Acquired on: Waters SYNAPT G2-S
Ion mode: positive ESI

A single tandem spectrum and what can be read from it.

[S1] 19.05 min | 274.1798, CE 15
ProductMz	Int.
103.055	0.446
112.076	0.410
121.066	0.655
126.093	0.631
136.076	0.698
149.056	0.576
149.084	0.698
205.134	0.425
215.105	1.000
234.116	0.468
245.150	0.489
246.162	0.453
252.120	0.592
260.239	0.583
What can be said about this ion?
Ion formula probably C17H24NO2+. The spectrum may be mixed.
Annotated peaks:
  m/z 245.150 C16H21O2+ loss of CH3N
  m/z 215.105 C14H15O2+ loss of C3H9N
  m/z 136.076 C8H10NO+ loss of C9H14O
  m/z 126.093 C7H12NO+ loss of C10H12O
  m/z 121.066 C8H9O+ loss of C9H15NO
  m/z 112.076 C6H10NO+ loss of C11H14O
  m/z 103.055 C8H7+ loss of C9H17NO2
